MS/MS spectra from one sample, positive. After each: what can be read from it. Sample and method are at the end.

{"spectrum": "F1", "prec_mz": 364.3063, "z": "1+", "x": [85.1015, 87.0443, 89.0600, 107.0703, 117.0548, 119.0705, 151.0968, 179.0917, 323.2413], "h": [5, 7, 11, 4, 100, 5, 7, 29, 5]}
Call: [M+NH4]+ of C19H38O5; a weak lead is methyl 2-[2-(2-dodecoxyethoxy)ethoxy]acetate, CCCCCCCCCCCCOCCOCCOCC(=O)OC or something close to it. Elutes at 669 s.
Peak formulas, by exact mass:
  179.0917: C7H15O5+ (loss of C12H27N)
  151.0968: C6H15O4+
  119.0705: C5H11O3+
  117.0548: C5H9O3+
  107.0703: C4H11O3+
  87.0443: C4H7O2+
  85.1015: C6H13+
Structure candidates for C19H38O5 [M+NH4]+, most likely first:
  methyl 2-[2-(2-dodecoxyethoxy)ethoxy]acetate, CCCCCCCCCCCCOCCOCCOCC(=O)OC, p=0.55
  other, p=0.45

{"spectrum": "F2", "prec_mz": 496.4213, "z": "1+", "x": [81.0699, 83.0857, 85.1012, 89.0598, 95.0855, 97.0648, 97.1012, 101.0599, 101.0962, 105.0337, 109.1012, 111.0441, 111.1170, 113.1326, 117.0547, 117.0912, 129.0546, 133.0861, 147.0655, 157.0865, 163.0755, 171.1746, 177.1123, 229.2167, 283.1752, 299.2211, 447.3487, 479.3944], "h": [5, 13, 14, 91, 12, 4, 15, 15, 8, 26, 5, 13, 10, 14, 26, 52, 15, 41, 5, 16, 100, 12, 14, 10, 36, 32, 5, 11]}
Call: Ion C26H58NO7+, likely [M+NH4]+ of C26H54O7; structure open. A better scan would help confirm this. Elutes at 673 s.
Peak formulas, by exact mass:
  479.3944: C26H55O7+ (loss of NH3)
  283.1752: C12H27O7+
  229.2167: C14H29O2+
  171.1746: C11H23O+
  163.0755: C10H11O2+
  157.0865: C8H13O3+
  147.0655: C6H11O4+
  129.0546: C6H9O3+
  117.0912: C6H13O2+
  117.0547: C5H9O3+
  113.1326: C8H17+
  111.1170: C8H15+
  111.0441: C6H7O2+
  109.1012: C8H13+
  105.0337: C7H5O+
  101.0962: C6H13O+
  101.0599: C5H9O2+
  97.1012: C7H13+
  97.0648: C6H9O+
  95.0855: C7H11+
  85.1012: C6H13+
  83.0857: C6H11+
  81.0699: C6H9+
Structure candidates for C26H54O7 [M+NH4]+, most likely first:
  3,6,9,12,15,18-Hexaoxadotriacontan-1-ol, CCCCCCCCCCCCCCOCCOCCOCCOCCOCCOCCO, p=0.28
  CCCCCCCCCCCCC(C)OCCOCCOCCOCCOCCOCCO (in silico), p=0.05
  other, p=0.67

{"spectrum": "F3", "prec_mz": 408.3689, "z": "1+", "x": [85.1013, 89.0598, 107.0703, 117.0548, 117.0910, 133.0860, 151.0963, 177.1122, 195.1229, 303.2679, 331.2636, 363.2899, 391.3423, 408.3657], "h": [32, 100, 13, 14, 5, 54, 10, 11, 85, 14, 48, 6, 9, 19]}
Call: [M+NH4]+ of C22H46O5; a weak lead is 2-[2-[2-(2-tetradecoxyethoxy)ethoxy]ethoxy]ethanol, CCCCCCCCCCCCCCOCCOCCOCCOCCO or something close to it. Elutes at 678 s.
Peak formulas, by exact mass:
  408.3657: C22H50NO5+ (precursor)
  391.3423: C22H47O5+ (loss of NH3)
  195.1229: C8H19O5+
  151.0963: C6H15O4+
  117.0910: C6H13O2+
  117.0548: C5H9O3+
  107.0703: C4H11O3+
  85.1013: C6H13+
Structure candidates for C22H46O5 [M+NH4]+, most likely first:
  2-[2-[2-(2-tetradecoxyethoxy)ethoxy]ethoxy]ethanol, CCCCCCCCCCCCCCOCCOCCOCCOCCO, p=0.60
  other, p=0.40

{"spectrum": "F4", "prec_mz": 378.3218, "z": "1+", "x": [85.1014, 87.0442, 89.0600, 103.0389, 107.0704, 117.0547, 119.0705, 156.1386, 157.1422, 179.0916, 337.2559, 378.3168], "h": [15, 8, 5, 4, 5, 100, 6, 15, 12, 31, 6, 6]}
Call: [M+NH4]+ of C20H40O5; a weak lead is methyl 2-[2-(2-tridecoxyethoxy)ethoxy]acetate, CCCCCCCCCCCCCOCCOCCOCC(=O)OC or something close to it. Elutes at 672 s.
Peak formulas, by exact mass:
  179.0916: C7H15O5+ (loss of C13H29N)
  156.1386: C9H18NO+
  119.0705: C5H11O3+
  117.0547: C5H9O3+
  107.0704: C4H11O3+
  103.0389: C4H7O3+
  87.0442: C4H7O2+
  85.1014: C6H13+
Structure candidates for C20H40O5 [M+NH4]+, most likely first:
  methyl 2-[2-(2-tridecoxyethoxy)ethoxy]acetate, CCCCCCCCCCCCCOCCOCCOCC(=O)OC, p=0.40
  other, p=0.60

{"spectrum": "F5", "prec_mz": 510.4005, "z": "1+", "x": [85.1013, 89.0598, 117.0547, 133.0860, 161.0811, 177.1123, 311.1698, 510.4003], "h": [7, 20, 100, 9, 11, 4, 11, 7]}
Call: [M+NH4]+ of C26H52O8; a weak lead is CCCCCCCCCCCCCOCCOCCOCCOCCOCCOCC(=O)OC or something close to it. Elutes at 679 s.
Peak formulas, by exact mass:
  510.4003: C26H56NO8+ (precursor)
  311.1698: C13H27O8+ (loss of C13H29N)
  177.1123: C8H17O4+
  161.0811: C7H13O4+
  133.0860: C6H13O3+
  117.0547: C5H9O3+
  89.0598: C4H9O2+
  85.1013: C6H13+
Structure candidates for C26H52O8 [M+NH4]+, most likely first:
  CCCCCCCCCCCCCOCCOCCOCCOCCOCCOCC(=O)OC, p=0.52
  other, p=0.48

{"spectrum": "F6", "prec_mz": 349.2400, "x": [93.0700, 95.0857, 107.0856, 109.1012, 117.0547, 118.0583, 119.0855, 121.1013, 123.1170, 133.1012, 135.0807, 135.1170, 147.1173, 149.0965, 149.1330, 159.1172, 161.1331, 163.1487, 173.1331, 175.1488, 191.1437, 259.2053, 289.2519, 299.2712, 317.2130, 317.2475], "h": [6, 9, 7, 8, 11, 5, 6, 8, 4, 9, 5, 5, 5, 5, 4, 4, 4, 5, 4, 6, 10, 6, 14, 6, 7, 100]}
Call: Small ions: 135.1170 C10H15+, 133.1012 C10H13+, 121.1013 C9H13+, 119.0855 C9H11+, 117.0547 C5H9O3+, 109.1012 C8H13+, 107.0856 C8H11+, 95.0857 C7H11+, 93.0700 C7H9+. Elutes at 672 s.

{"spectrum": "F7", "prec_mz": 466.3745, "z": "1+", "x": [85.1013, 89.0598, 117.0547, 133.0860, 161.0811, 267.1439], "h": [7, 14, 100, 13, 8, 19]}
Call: [M+NH4]+ of C24H48O7; a weak lead is CCCCCCCCCCCCCOCCOCCOCCOCCOCC(=O)OC or something close to it. Elutes at 675 s.
Peak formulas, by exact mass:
  267.1439: C11H23O7+ (loss of C13H29N)
  161.0811: C7H13O4+
  117.0547: C5H9O3+
  85.1013: C6H13+
Structure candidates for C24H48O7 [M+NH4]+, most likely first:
  CCCCCCCCCCCCCOCCOCCOCCOCCOCC(=O)OC, p=0.62
  other, p=0.38

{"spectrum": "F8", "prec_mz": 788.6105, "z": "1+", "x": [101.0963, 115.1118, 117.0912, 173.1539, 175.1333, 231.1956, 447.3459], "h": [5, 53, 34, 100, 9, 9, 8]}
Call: Ion C40H86NO13+, likely [M+NH4]+ of C40H82O13; structure open. Elutes at 676 s.
Peak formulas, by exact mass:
  231.1956: C13H27O3+
  175.1333: C9H19O3+
  173.1539: C10H21O2+
  117.0912: C6H13O2+
  115.1118: C7H15O+
  101.0963: C6H13O+
Structure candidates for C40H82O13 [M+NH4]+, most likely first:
  CCCCOCC(C)OCC(C)OCC(C)OCC(C)OCC(C)OCC(C)OCC(C)OCC(C)OCC(C)OCC(C)OCC(C)OCC(C)O, p=0.49
  CCCCOC(C)COC(C)COC(C)COC(C)COC(C)COC(C)COC(C)COC(C)COC(C)COC(C)COC(C)COC(C)CO, p=0.15
  other, p=0.36

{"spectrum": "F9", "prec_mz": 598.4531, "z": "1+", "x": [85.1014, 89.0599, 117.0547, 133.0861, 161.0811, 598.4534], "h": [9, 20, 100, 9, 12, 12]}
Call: [M+NH4]+ of C30H60O10; a weak lead is CCCCCCCCCCCCCOCCOCCOCCOCCOCCOCCOCCOCC(=O)OC or something close to it. Elutes at 676 s.
Peak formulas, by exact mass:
  598.4534: C30H64NO10+ (precursor)
  161.0811: C7H13O4+
  133.0861: C6H13O3+
  117.0547: C5H9O3+
  89.0599: C4H9O2+
  85.1014: C6H13+
Structure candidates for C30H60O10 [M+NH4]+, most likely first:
  CCCCCCCCCCCCCOCCOCCOCCOCCOCCOCCOCCOCC(=O)OC, p=0.62
  other, p=0.38

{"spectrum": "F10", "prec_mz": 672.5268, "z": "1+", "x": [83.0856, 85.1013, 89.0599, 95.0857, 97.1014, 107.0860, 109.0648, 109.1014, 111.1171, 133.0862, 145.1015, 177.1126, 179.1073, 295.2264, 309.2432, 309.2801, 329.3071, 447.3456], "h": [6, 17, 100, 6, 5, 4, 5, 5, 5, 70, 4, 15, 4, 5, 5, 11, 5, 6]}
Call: Ion C34H74NO11+, likely [M+NH4]+ of C34H70O11; structure open. Class: Organooxygen compounds. Elutes at 677 s.
Peak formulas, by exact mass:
  309.2801: C20H37O2+
  309.2432: C19H33O3+
  295.2264: C18H31O3+
  179.1073: C11H15O2+
  177.1126: C8H17O4+
  145.1015: C11H13+
  133.0862: C6H13O3+
  111.1171: C8H15+
  109.1014: C8H13+
  109.0648: C7H9O+
  107.0860: C8H11+
  97.1014: C7H13+
  95.0857: C7H11+
  89.0599: C4H9O2+
  85.1013: C6H13+
  83.0856: C6H11+
Structure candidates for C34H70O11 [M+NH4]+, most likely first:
  CCCCCCCCCCCCCCOCCOCCOCCOCCOCCOCCOCCOCCOCCOCCO, p=0.19
  other, p=0.81

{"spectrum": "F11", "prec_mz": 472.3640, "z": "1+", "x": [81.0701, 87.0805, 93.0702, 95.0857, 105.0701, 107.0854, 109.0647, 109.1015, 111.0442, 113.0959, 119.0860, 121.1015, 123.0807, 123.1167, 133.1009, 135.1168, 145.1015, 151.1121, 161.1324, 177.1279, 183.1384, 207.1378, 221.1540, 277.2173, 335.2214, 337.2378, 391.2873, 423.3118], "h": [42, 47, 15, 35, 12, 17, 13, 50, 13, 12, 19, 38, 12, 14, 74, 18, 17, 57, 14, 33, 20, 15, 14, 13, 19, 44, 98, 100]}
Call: Ion formula probably C26H50NO6+. Elutes at 677 s.
Peak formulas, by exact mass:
  423.3118: C25H43O5+ (loss of CH7NO)
  221.1540: C14H21O2+
  207.1378: C13H19O2+
  183.1384: C11H19O2+
  177.1279: C12H17O+
  161.1324: C12H17+
  151.1121: C10H15O+
  145.1015: C11H13+
  135.1168: C10H15+
  133.1009: C10H13+
  123.1167: C9H15+
  123.0807: C8H11O+
  121.1015: C9H13+
  119.0860: C9H11+
  113.0959: C7H13O+
  111.0442: C6H7O2+
  109.1015: C8H13+
  109.0647: C7H9O+
  107.0854: C8H11+
  105.0701: C8H9+
  95.0857: C7H11+
  93.0702: C7H9+
  87.0805: C5H11O+
  81.0701: C6H9+

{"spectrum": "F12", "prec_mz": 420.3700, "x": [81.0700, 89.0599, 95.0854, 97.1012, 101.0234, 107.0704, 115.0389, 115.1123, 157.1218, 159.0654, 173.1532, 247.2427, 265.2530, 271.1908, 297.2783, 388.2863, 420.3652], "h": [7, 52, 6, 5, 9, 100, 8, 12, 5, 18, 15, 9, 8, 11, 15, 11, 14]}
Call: Ion C23H50NO5+, likely [M+NH4]+ of C23H46O5; structure open. Elutes at 675 s.
Peak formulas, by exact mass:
  420.3652: C23H50NO5+ (precursor)
  173.1532: C10H21O2+
  159.0654: C7H11O4+
  157.1218: C9H17O2+
  115.1123: C7H15O+
  115.0389: C5H7O3+
  107.0704: C4H11O3+
  101.0234: C4H5O3+
  97.1012: C7H13+
  95.0854: C7H11+
  81.0700: C6H9+

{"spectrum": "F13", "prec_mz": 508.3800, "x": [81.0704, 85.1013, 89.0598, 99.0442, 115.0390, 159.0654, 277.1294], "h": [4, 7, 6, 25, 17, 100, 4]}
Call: Small ions: 159.0654 C7H11O4+, 115.0390 C5H7O3+, 99.0442 C5H7O2+, 89.0598 C4H9O2+, 85.1013 C6H13+. Elutes at 676 s.

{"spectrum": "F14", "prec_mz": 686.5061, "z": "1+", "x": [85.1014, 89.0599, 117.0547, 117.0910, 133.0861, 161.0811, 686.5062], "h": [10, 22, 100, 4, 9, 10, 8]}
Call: [M+NH4]+ of C34H68O12; a weak lead is CCCCCCCCCCCCCOCCOCCOCCOCCOCCOCCOCCOCCOCCOCC(=O)OC or something close to it. Elutes at 674 s.
Peak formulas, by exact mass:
  686.5062: C34H72NO12+ (precursor)
  161.0811: C7H13O4+
  133.0861: C6H13O3+
  117.0910: C6H13O2+
  117.0547: C5H9O3+
  89.0599: C4H9O2+
  85.1014: C6H13+
Structure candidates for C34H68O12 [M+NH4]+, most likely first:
  CCCCCCCCCCCCCOCCOCCOCCOCCOCCOCCOCCOCCOCCOCC(=O)OC, p=0.58
  other, p=0.42

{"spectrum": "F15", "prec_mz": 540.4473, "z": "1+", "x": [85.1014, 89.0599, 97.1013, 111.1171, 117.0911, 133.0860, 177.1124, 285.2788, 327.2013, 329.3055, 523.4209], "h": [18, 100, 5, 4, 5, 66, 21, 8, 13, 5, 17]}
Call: [M+NH4]+ of C28H58O8; a weak lead is CCCCCCCCCCCCCCOCCOCCOCCOCCOCCOCCOCCO or something close to it. Elutes at 679 s.
Peak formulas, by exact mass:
  523.4209: C28H59O8+ (loss of NH3)
  327.2013: C14H31O8+
  285.2788: C18H37O2+
  117.0911: C6H13O2+
  111.1171: C8H15+
  97.1013: C7H13+
  85.1014: C6H13+
Structure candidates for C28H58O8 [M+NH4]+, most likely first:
  CCCCCCCCCCCCCCOCCOCCOCCOCCOCCOCCOCCO, p=0.53
  other, p=0.47

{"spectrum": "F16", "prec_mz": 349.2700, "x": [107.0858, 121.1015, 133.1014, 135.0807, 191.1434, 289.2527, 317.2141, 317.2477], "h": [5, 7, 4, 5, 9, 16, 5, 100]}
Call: Small ions: 121.1015 C9H13+, 107.0858 C8H11+. Elutes at 670 s.

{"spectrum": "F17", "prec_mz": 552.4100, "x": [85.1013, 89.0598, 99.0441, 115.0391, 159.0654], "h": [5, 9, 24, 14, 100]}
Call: Ion C28H58NO9+, likely [M+NH4]+ of C28H54O9; structure open. Elutes at 680 s.
Peak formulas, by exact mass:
  159.0654: C7H11O4+
  115.0391: C5H7O3+
  99.0441: C5H7O2+
  89.0598: C4H9O2+
  85.1013: C6H13+
Structure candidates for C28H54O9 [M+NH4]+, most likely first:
  CCCCCCCCCCCCCOCCOCCOCCOCCOCCOC(=O)CCC(=O)OC (in silico), p=0.14
  CCCCCCCCCCCCCOCCOCCOCCOCCOCCOC(=O)CCCC(=O)O (in silico), p=0.03
  other, p=0.83

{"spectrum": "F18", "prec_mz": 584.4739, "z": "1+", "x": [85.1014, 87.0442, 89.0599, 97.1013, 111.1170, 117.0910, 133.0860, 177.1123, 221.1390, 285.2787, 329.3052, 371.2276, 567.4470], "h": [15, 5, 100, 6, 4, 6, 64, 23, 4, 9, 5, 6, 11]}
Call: [M+NH4]+ of C30H62O9; a weak lead is CCCCCCCCCCCCCCOCCOCCOCCOCCOCCOCCOCCOCCO or something close to it. Class: Organooxygen compounds. Elutes at 678 s.
Peak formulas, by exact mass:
  567.4470: C30H63O9+ (loss of NH3)
  371.2276: C16H35O9+
  285.2787: C18H37O2+
  221.1390: C10H21O5+
  177.1123: C8H17O4+
  133.0860: C6H13O3+
  117.0910: C6H13O2+
  111.1170: C8H15+
  97.1013: C7H13+
  89.0599: C4H9O2+
  87.0442: C4H7O2+
  85.1014: C6H13+
Structure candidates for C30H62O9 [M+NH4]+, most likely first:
  CCCCCCCCCCCCCCOCCOCCOCCOCCOCCOCCOCCOCCO, p=0.65
  other, p=0.35

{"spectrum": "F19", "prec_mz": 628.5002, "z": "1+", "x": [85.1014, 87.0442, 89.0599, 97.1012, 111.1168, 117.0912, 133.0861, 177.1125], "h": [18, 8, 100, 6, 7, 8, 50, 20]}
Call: [M+NH4]+ of C32H66O10; a weak lead is CCCCCCCCCCCCCCOCCOCCOCCOCCOCCOCCOCCOCCOCCO or something close to it. Elutes at 678 s.
Peak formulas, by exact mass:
  177.1125: C8H17O4+
  133.0861: C6H13O3+
  117.0912: C6H13O2+
  111.1168: C8H15+
  97.1012: C7H13+
  89.0599: C4H9O2+
  87.0442: C4H7O2+
  85.1014: C6H13+
Structure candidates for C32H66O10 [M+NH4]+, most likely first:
  CCCCCCCCCCCCCCOCCOCCOCCOCCOCCOCCOCCOCCOCCO, p=0.69
  other, p=0.31

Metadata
Source given for the study: environmental samples
MS platform: Q Exactive
Study design: Untargeted LC-MS/MS of solid-phase extracted dissolved organic matter from coral reef waters around Moorea. Samples include reef and mesocosm incubation waters with corals and algae, plus process blanks.
Sample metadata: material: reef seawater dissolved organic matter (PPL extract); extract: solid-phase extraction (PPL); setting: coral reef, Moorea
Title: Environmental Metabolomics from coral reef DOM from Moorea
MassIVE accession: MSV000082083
